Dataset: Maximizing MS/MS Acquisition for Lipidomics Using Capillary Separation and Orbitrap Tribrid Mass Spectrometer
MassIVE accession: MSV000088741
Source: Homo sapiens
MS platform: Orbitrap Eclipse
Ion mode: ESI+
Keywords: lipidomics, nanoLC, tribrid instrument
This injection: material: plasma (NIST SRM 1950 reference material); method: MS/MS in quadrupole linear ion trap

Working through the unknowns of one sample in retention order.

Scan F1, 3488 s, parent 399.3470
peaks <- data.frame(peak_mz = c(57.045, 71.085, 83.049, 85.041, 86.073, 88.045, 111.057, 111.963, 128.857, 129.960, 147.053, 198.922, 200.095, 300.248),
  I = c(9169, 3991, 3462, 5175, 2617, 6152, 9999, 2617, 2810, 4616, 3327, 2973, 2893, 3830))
Ion formula probably C24H47O4+. Much of the strong signal is not assigned to this ion.

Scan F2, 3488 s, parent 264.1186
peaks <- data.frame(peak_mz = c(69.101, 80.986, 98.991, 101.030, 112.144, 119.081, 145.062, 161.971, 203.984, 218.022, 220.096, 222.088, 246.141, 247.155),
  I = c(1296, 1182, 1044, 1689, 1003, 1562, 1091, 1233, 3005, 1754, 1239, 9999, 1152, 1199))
Formula: undetermined. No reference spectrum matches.

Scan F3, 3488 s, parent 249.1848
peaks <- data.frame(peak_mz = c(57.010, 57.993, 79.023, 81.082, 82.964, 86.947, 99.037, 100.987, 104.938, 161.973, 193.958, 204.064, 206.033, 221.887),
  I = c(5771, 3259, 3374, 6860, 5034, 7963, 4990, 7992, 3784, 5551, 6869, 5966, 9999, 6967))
Ion formula probably C16H25O2+. Much of the strong signal is not assigned to this ion.

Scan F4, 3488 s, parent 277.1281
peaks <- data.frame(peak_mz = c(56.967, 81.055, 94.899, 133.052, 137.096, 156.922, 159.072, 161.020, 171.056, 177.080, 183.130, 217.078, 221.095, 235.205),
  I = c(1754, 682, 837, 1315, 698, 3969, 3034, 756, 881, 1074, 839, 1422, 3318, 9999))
Formula: undetermined. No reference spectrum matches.

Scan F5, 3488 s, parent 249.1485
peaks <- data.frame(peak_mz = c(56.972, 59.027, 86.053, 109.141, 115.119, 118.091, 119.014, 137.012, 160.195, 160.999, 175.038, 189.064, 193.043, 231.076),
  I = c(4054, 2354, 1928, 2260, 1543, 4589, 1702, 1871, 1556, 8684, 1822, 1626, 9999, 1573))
Ion formula probably C15H21O3+. Much of the strong signal is not assigned to this ion.

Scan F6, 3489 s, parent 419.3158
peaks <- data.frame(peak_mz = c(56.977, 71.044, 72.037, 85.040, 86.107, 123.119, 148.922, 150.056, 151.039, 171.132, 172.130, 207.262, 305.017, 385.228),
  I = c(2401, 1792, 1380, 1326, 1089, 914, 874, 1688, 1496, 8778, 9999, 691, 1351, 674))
Ion formula probably C26H43O4+. Much of the strong signal is not assigned to this ion.

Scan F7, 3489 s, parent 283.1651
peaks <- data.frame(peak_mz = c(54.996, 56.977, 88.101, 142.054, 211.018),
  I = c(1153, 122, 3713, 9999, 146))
Ion formula probably C14H23N2O4+. This scan alone may not settle the call. Much of the strong signal is not assigned to this ion.

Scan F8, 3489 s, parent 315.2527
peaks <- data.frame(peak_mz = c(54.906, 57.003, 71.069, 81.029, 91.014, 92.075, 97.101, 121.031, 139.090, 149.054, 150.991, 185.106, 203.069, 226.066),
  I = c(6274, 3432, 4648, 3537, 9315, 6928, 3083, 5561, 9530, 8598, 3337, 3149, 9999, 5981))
Formula: undetermined. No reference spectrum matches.

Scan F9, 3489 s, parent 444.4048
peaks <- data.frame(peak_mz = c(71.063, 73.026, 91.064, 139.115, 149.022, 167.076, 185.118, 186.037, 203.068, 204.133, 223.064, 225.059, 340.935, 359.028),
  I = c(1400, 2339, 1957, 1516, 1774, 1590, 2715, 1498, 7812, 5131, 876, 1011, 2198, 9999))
Ion formula probably C26H54NO4+. Much of the strong signal is not assigned to this ion.

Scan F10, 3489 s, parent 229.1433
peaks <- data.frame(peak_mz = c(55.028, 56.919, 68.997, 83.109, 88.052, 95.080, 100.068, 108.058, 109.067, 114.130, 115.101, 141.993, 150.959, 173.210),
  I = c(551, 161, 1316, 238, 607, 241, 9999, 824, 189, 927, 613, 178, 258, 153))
Ion formula probably C12H21O4+. This ion alone may not settle the call. Much of the strong signal is not assigned to this ion.

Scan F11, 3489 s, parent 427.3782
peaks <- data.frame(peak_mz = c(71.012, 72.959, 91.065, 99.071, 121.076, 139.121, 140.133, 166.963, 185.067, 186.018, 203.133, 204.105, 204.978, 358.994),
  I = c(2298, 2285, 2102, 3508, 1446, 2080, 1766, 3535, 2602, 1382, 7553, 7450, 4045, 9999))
The ion is C26H51O4+. This scan alone may not settle the call. Much of the strong signal is not assigned to this ion.

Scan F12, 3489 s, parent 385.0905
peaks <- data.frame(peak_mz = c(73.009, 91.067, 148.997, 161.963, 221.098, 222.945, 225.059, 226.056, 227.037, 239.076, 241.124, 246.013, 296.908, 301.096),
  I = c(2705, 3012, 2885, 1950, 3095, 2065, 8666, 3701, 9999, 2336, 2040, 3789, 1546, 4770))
Likely siloxane background ion. This scan alone may not settle the call.

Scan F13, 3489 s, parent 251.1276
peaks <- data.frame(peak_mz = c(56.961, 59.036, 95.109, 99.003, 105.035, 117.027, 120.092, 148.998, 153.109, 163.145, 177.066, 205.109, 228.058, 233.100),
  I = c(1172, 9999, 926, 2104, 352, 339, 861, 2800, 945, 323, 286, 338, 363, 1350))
The ion is C14H19O4+. This scan alone may not settle the call. Much of the strong signal is not assigned to this ion.

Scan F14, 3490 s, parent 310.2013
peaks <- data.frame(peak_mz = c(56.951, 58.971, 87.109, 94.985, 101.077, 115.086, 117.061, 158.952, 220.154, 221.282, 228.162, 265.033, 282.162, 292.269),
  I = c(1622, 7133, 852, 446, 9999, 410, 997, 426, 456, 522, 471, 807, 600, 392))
Ion formula probably C17H28NO4+. Much of the strong signal is not assigned to this ion.

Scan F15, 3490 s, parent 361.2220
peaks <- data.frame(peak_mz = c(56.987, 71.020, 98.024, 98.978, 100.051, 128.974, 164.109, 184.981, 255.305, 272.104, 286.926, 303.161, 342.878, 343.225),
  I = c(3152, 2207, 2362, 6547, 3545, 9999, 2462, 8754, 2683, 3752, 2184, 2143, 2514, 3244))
Formula: undetermined. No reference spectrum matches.

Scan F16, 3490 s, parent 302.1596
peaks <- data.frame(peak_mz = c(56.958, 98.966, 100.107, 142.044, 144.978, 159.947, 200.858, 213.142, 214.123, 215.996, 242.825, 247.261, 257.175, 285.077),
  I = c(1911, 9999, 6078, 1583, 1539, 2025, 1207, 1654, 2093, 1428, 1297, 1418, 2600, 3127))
The ion is C14H24NO6+. This scan alone may not settle the call. Much of the strong signal is not assigned to this ion.

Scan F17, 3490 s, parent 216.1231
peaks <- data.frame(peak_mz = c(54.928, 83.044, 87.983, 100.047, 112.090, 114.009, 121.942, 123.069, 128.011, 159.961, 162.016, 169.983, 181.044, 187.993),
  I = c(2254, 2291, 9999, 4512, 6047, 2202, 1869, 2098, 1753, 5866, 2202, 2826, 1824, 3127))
Ion formula probably C10H18NO4+. Much of the strong signal is not assigned to this ion.

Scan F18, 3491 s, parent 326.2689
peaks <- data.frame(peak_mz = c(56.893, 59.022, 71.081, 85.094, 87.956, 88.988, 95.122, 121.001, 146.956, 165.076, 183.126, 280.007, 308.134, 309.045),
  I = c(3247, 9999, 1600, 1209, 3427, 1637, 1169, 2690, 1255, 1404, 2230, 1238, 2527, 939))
Ion formula probably C19H36NO3+. Much of the strong signal is not assigned to this ion.

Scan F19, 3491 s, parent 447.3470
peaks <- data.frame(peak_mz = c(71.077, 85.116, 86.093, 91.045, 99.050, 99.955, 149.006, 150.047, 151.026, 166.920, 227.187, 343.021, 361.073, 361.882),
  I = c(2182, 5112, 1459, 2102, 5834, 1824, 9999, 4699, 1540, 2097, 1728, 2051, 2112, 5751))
Ion formula probably C28H47O4+. This scan alone may not settle the call. Much of the strong signal is not assigned to this ion.

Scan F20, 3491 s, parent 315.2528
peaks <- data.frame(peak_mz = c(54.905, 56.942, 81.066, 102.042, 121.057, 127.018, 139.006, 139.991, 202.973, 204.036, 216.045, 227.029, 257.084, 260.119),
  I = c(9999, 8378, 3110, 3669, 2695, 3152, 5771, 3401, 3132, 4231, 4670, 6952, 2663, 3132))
Ion formula probably C18H35O4+. Much of the strong signal is not assigned to this ion.

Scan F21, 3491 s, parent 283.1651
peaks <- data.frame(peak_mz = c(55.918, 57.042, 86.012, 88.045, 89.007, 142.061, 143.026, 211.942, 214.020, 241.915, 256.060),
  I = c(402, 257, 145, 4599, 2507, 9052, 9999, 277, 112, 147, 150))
Ion formula probably C14H23N2O4+. This scan alone may not settle the call. Much of the strong signal is not assigned to this ion.

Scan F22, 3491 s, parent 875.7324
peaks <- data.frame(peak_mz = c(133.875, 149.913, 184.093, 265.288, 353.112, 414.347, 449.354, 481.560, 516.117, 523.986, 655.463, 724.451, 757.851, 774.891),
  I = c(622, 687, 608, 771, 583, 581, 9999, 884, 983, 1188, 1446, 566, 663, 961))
Ion formula probably C52H100NaO8+. This ion alone may not settle the call. Much of the strong signal is not assigned to this ion.

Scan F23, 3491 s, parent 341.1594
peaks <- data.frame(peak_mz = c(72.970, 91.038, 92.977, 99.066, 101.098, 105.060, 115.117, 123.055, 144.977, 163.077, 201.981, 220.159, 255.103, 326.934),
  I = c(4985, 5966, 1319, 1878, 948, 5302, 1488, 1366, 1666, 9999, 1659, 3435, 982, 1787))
Formula: undetermined. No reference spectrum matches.

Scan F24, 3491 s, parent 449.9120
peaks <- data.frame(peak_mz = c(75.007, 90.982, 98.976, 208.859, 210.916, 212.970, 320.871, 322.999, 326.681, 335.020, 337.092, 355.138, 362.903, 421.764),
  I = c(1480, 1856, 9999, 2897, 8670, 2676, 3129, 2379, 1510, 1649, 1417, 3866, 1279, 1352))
Formula: undetermined. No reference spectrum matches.

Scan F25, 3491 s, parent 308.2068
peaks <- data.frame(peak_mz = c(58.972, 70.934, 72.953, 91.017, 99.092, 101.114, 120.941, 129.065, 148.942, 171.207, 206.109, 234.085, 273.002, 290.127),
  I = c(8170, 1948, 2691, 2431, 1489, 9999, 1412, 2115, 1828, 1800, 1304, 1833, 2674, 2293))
Formula: undetermined. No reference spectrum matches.

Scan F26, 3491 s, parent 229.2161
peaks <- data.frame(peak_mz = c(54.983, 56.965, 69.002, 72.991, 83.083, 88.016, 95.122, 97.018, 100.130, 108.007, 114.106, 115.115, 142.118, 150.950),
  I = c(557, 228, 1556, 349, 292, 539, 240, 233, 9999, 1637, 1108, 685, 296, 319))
Ion formula probably C14H29O2+. Much of the strong signal is not assigned to this ion.

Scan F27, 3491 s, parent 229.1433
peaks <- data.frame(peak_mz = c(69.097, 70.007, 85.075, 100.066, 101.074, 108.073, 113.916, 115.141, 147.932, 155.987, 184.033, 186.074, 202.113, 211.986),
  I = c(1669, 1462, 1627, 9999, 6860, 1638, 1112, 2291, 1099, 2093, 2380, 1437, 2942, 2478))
Ion formula probably C12H21O4+. This ion alone may not settle the call. Much of the strong signal is not assigned to this ion.

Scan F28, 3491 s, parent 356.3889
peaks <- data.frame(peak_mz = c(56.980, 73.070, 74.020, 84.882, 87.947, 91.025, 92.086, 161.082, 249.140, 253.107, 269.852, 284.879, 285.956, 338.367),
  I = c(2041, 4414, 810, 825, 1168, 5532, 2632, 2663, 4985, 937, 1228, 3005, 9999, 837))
Formula: undetermined. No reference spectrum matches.

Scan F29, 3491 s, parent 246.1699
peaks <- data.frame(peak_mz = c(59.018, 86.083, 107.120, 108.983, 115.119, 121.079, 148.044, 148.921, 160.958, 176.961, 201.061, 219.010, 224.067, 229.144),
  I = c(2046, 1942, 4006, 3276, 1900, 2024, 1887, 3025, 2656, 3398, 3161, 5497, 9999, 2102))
Ion formula probably C12H24NO4+. Much of the strong signal is not assigned to this ion.
